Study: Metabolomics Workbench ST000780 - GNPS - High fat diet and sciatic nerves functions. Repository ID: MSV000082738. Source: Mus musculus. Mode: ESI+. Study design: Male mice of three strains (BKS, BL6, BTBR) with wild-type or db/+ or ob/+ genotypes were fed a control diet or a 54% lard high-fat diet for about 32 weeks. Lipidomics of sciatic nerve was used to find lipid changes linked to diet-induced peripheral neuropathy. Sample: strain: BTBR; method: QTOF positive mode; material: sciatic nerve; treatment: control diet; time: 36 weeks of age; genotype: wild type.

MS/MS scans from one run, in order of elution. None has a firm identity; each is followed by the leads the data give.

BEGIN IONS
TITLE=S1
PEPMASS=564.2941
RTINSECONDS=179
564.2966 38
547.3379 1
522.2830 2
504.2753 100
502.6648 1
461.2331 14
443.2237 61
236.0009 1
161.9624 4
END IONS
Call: Precursor loses C2H4O2 to 504.2753. Tentative formulas, best first: C28H47NNaO7S+ (score 0.22, explains 92%).

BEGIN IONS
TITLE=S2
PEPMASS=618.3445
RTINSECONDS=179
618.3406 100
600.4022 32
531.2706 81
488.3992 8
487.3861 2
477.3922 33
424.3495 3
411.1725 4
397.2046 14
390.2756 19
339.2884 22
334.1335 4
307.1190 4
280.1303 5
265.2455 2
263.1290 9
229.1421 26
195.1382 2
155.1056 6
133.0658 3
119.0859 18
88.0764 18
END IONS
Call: Small ions: 119.0859 C9H11+, 88.0764 C4H10NO+.

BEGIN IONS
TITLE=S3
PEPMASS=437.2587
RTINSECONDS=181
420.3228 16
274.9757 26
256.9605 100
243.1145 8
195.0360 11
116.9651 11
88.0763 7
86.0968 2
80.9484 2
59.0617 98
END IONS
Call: Small ions: 88.0763 C4H10NO+, 59.0617 C2H7N2+.

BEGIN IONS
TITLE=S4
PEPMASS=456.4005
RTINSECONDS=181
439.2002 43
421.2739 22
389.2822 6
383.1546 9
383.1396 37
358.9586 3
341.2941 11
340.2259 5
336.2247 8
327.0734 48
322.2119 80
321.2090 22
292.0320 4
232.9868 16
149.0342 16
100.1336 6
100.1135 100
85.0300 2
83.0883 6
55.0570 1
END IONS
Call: Best ion formula, uncertain: C27H54NO4+. This scan alone may not settle the call.

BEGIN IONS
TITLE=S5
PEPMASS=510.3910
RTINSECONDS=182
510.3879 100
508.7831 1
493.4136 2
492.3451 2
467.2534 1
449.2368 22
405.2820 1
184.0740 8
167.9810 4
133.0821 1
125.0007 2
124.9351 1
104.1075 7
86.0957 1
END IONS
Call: Composition C26H57NO6P+; not identified further.

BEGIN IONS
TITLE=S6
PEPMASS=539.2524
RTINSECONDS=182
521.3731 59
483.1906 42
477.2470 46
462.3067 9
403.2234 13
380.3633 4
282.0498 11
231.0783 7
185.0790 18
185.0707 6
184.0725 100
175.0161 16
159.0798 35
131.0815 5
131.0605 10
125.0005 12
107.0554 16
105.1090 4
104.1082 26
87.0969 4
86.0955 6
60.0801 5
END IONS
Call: Precursor loses C4H8 to 483.1906. Small ions: 104.1082 C5H14NO+, 86.0955 C5H12N+. Commonly read as 104.1082 (choline), though other structures fit.

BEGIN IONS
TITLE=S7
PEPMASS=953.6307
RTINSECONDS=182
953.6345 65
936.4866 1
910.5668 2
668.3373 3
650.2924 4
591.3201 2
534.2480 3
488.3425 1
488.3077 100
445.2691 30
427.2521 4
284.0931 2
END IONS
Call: Best ion formula, uncertain: C46H96N2NaO12P2+. Another ion of the same compound would help confirm this.

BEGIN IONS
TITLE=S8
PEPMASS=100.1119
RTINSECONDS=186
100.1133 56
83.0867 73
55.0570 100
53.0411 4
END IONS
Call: Composition C6H14N+; not identified further.

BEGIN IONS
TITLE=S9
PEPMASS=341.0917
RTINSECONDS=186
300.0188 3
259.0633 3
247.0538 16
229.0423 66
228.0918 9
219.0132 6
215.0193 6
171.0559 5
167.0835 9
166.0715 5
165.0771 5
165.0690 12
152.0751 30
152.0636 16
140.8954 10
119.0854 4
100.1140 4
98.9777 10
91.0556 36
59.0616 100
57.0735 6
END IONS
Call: Ion C19H18O4P+, likely [M+H]+ of C19H17O4P; structure open.

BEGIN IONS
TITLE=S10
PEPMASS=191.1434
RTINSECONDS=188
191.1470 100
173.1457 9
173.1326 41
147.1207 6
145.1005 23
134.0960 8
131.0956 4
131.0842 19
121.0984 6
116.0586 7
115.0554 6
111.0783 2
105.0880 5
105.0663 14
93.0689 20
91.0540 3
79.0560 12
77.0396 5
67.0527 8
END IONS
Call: Precursor loses H2O to 173.1326. Tentative formulas, best first: C13H19O+ (score 0.83, explains 43%). Under C13H19O+: main product ions: 173.1326 C13H17+, 145.1005 C11H13+, 131.0842 C10H11+, 93.0689 C7H9+, 91.0540 C7H7+, 77.0396 C6H5+.

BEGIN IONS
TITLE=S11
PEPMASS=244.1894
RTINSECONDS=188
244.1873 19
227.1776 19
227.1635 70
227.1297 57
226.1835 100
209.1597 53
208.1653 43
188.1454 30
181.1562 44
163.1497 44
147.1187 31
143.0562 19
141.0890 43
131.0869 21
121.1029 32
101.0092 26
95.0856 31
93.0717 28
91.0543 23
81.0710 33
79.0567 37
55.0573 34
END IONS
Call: Composition C13H26NO3+; not identified further. This scan alone may not settle the call. Much of the strong signal is not assigned to this ion.

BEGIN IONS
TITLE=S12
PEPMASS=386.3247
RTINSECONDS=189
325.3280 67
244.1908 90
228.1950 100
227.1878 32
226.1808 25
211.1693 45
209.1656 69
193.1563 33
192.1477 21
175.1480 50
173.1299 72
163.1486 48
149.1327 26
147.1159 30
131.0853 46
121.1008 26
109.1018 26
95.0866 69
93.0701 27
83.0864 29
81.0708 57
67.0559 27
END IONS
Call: Small ions: 163.1486 C12H19+, 149.1327 C11H17+, 131.0853 C10H11+, 109.1018 C8H13+, 95.0866 C7H11+, 93.0701 C7H9+, 83.0864 C6H11+, 81.0708 C6H9+.

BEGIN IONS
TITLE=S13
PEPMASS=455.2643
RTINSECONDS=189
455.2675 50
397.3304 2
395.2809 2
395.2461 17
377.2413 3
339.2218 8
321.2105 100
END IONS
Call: Precursor loses C2H4O2 to 395.2461. Tentative formulas, best first: C25H35N4O4+ (score 0.15, explains 93%).

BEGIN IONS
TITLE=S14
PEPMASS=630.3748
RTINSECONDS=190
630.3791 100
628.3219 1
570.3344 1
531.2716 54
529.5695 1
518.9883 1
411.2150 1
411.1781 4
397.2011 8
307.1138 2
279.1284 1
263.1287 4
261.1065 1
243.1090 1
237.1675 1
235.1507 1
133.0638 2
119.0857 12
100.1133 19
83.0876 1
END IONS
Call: Small ions: 119.0857 C9H11+, 100.1133 C6H14N+.

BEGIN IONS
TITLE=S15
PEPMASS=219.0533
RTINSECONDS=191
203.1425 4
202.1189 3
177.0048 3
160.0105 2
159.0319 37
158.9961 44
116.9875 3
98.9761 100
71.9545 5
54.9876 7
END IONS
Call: Likely metal adduct ion.

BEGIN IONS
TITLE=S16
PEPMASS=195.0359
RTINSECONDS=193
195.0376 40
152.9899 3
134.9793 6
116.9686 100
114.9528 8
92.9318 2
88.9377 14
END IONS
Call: Likely inorganic or metal-containing ion.

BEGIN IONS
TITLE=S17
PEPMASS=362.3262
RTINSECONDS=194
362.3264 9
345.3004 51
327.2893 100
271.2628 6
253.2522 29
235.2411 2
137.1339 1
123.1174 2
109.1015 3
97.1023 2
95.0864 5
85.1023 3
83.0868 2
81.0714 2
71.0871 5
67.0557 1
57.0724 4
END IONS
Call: Probably MG 17:0, C20H40O4, as [M+NH4]+.
Peak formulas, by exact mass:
- m/z 362.3264 C20H44NO4+ precursor
- m/z 345.3004 C20H41O4+ (loss of NH3)
- m/z 327.2893 C20H39O3+ (loss of H2O + NH3)
- m/z 271.2628 C17H35O2+ (loss of C3H9NO2)
- m/z 253.2522 C17H33O+ (loss of C3H11NO3)
- m/z 95.0864 C7H11+

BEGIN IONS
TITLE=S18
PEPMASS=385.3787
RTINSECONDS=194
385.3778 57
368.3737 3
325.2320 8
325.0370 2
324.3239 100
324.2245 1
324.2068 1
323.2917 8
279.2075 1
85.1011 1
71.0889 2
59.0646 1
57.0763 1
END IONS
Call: Tentative formulas, best first: C23H49N2O2+ (score 0.24, explains 49%).

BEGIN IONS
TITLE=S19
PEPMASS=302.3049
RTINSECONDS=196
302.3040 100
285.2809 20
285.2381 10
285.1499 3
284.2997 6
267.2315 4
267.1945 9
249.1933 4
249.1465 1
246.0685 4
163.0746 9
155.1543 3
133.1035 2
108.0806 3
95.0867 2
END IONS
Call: Composition C18H40NO2+; not identified further.

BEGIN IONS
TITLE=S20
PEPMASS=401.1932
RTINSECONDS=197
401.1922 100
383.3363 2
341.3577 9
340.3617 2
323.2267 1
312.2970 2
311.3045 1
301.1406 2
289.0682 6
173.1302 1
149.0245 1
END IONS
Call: Ion C21H30NaO6+, likely [M+Na]+ of C21H30O6; structure open.

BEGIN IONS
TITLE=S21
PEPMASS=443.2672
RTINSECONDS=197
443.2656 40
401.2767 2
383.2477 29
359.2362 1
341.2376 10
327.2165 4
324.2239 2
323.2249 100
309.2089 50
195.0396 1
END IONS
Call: Precursor loses C2H4O2 to 383.2477. Tentative formulas, best first: C21H39N4O4S+ (score 0.10, explains 96%).

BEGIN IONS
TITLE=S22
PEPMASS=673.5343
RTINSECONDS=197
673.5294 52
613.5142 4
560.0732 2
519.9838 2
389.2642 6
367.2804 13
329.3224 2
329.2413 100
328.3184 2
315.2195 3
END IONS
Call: Tentative formulas, best first: C37H73N2O8+ (score 0.16, explains 89%).
